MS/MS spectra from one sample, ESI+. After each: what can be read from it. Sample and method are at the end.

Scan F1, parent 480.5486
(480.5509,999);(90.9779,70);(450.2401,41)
Reads as inorganic or metal-containing ion. This scan alone may not settle the call. Estimated probability 0.75. Elutes at 12.1 min.

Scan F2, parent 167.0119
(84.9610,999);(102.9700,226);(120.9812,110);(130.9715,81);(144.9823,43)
Likely calcium adduct ion: CaC5H7N2O2+. Estimated probability 0.83. Elutes at 12.5 min.

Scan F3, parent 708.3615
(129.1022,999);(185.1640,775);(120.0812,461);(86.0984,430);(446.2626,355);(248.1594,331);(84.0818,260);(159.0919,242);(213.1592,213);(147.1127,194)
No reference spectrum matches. No confident formula. Low-mass fragments fit 159.0919 C10H11N2+, 147.1127 C6H15N2O2+, 120.0812 C8H10N+, 84.0818 C5H10N+. Possible markers: 159.0919 (tryptophan immonium), 120.0812 (phenylalanine immonium), 84.0818 (lysine or pipecolate immonium). Elutes at 4.0 min.

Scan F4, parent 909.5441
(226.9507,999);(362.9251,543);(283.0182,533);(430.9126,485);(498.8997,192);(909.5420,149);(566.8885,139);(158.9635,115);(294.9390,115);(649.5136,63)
Composition C47H83NaO13P+; not identified further. Much of the strong signal is not assigned to this ion. Elutes at 12.2 min.

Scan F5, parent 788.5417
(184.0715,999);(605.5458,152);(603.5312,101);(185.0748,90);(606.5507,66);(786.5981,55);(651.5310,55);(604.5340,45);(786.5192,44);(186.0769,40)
Composition C42H79NO10P+; not identified further. Elutes at 9.2 min.

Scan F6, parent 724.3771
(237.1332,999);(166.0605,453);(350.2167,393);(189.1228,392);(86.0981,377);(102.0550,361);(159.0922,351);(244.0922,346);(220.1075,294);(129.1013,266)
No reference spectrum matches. No confident formula. Low-mass fragments fit 159.0922 C10H11N2+, 102.0550 C4H8NO2+. Possible markers: 159.0922 (tryptophan immonium). Elutes at 3.7 min.

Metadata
Sample origin: Mus musculus
Instrument: impact
Preparation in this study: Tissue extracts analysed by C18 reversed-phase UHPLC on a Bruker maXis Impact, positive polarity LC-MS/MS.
This injection: treatment: Candida colonization; material: vagina; method: C18 RP-UHPLC positive maXis Impact
MassIVE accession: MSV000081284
